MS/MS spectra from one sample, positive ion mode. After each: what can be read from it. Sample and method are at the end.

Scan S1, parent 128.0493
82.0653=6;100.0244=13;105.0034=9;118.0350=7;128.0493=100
Tentative composition C9H6N+. This ion alone may not settle the call. RT = 63 s

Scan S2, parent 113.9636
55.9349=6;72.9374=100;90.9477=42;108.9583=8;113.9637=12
Likely inorganic or metal-containing ion. Confidence 0.80. RT = 48 s

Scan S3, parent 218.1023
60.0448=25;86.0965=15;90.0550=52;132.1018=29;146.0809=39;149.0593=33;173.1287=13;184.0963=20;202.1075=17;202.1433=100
Precursor loses C3H2O3 to 132.1018. Tentative composition C9H16NO5+. This ion alone may not settle the call. RT = 35 s

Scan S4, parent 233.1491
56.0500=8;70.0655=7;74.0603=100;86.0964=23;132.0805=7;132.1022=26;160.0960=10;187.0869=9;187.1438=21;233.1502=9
Precursor loses CH2O2 to 187.1438. C10H21N2O4+; most likely C10H20N2O4 as [M+H]+. No structure assigned. Class: Carboxylic acids and derivatives. Confidence 0.96. RT = 32 s.
Chance of each structure for C10H20N2O4 [M+H]+: Threonylleucine, CC(C)CC(NC(=O)C(N)C(C)O)C(=O)O (0.30); Thr-Ile, CCC(C)C(NC(=O)C(N)C(C)O)C(=O)O (0.10); something else (0.60)

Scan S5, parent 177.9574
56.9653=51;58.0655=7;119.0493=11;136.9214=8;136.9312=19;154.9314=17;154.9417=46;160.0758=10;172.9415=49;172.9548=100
Likely inorganic or metal-containing ion. Confidence 0.80. RT = 34 s

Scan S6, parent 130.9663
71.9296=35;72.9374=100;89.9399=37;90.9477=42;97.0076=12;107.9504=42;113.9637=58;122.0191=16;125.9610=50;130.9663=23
Likely inorganic or metal-containing ion. Confidence 0.80. RT = 44 s

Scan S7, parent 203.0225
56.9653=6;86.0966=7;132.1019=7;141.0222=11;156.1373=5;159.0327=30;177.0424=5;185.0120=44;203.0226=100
Probably not a sample metabolite as such: calcium adduct ion, CaC6H11O5+. Confidence 0.80. RT = 41 s

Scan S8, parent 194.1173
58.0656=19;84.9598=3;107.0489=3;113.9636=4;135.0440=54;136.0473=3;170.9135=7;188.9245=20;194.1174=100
Precursor loses C3H9N to 135.0440. [M]+ of C11H16NO2; best candidate, uncertain: (4-carboxyphenyl)methyl-trimethylazanium, C[N+](C)(C)Cc1ccc(C(=O)O)cc1. Confidence 0.67. RT = 33 s.
Chance of each structure for C11H16NO2 [M]+: (4-carboxyphenyl)methyl-trimethylazanium, C[N+](C)(C)Cc1ccc(C(=O)O)cc1 (0.67); (3-carboxyphenyl)methyl-trimethylazanium, C[N+](C)(C)Cc1cccc(C(=O)O)c1 (0.03); something else (0.30)

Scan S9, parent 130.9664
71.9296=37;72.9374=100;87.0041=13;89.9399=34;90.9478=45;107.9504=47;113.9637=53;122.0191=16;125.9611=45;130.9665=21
Likely inorganic or metal-containing ion. Confidence 0.80. RT = 74 s

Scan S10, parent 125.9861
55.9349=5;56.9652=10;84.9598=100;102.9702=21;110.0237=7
Probably not a sample metabolite as such: calcium adduct ion, CaC3H4NO2+. Confidence 0.65. RT = 34 s

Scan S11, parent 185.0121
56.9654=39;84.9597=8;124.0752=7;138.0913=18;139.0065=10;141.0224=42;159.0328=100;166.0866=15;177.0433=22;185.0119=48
Probably not a sample metabolite as such: calcium adduct ion, CaC6H9O4+. Confidence 0.71. RT = 42 s

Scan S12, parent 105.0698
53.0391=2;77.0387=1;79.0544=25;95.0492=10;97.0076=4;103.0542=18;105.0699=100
The ion is C8H9+. RT = 37 s

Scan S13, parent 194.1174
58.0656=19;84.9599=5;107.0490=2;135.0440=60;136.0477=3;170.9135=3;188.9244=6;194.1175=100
Precursor loses C3H9N to 135.0440. [M]+ of C11H16NO2; best candidate, uncertain: (4-carboxyphenyl)methyl-trimethylazanium, C[N+](C)(C)Cc1ccc(C(=O)O)cc1. Confidence 0.56. RT = 63 s.
Chance of each structure for C11H16NO2 [M]+: (4-carboxyphenyl)methyl-trimethylazanium, C[N+](C)(C)Cc1ccc(C(=O)O)cc1 (0.56); (3-carboxyphenyl)methyl-trimethylazanium, C[N+](C)(C)Cc1cccc(C(=O)O)c1 (0.06); something else (0.38)

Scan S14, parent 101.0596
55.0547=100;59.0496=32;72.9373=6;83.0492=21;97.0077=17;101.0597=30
Precursor loses H2O to 83.0492, C2H2O to 59.0496, CH2O2 to 55.0547. [M+H]+ of C5H8O2; best candidate, uncertain: 5-valerolactone, O=C1CCCCO1. Confidence 0.64. RT = 42 s.
Chance of each structure for C5H8O2 [M+H]+: 5-valerolactone, O=C1CCCCO1 (0.64); Gamma-Valerolactone, CC1CCC(=O)O1 (0.05); something else (0.31)

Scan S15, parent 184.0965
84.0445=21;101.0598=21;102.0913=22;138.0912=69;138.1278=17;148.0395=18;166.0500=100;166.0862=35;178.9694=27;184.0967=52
Precursor loses H2O to 166.0862, CH2O2 to 138.0912. The ion is C9H14NO3+. Confidence 0.99. RT = 32 s

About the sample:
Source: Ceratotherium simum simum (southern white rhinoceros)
MS platform: Q Exactive
Run details: setting: zoo; latitude and longitude as deposited: 32.88 N, 117.23 W; material: feces; method: C18 reverse phase, positive ESI, Q Exactive; sex: female; extract: methanol-water (1:1); health: healthy
Title: SD Zoo - Rhino fecal samples 2019
